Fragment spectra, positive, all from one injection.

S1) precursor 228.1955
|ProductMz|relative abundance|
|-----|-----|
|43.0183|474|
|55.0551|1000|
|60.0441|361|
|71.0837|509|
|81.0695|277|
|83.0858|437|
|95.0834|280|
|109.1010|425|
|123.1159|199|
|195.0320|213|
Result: Likely formula C13H25NO2 ([M+H]+, ion C13H26NO2+). (p = 0.76). It comes off at 6898 s.
Ranked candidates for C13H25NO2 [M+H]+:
  0.07 N-(10-oxoundecyl)acetamide, CC(=O)CCCCCCCCCNC(C)=O
  0.06 N-acetylundecanamide, CCCCCCCCCCC(=O)NC(C)=O
  0.03 12-oxotridecanamide, CC(=O)CCCCCCCCCCC(N)=O
  0.84 none of these
Peak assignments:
  43.0183 = C2H3O+
  55.0551 = C4H7+
  60.0441 = C2H6NO+
  81.0695 = C6H9+
  83.0858 = C6H11+
  109.1010 = C8H13+
  123.1159 = C9H15+

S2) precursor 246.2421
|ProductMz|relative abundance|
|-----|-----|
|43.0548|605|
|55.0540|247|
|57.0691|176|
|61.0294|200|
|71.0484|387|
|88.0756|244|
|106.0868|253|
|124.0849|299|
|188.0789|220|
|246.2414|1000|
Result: Likely formula C14H31NO2 ([M+H]+, ion C14H32NO2+). (p = 0.85). It comes off at 6900 s.
Ranked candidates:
  0.18 Myristic acid, CCCCCCCCCCCCCC(=O)O as [M+NH4]+
  0.11 2-[decyl(2-hydroxyethyl)amino]ethanol, CCCCCCCCCCN(CCO)CCO as [M+H]+
  0.71 none of these
Peak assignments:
  43.0548 = C3H7+
  55.0540 = C4H7+
  57.0691 = C4H9+
  61.0294 = C2H5O2+
  71.0484 = C4H7O+
  88.0756 = C4H10NO+
  106.0868 = C4H12NO2+
  246.2414 = precursor

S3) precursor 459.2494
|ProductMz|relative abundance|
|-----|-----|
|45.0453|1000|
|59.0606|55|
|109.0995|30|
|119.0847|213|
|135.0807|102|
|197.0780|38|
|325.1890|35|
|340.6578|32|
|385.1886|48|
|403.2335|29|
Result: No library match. Ranked ion formulas (unconfirmed): C25H35N2O6+ (score 0.33, explains 77%). Small ions: 135.0807 C9H11O+, 119.0847 C9H11+, 59.0606 C2H7N2+. It comes off at 6903 s.

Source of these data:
Organism: Homo sapiens
Acquired on: 6545 Q-TOF LC/MS
Study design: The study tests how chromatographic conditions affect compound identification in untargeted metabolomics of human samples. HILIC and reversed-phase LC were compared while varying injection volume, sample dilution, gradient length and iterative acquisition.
Dose: 5 uL injection
Data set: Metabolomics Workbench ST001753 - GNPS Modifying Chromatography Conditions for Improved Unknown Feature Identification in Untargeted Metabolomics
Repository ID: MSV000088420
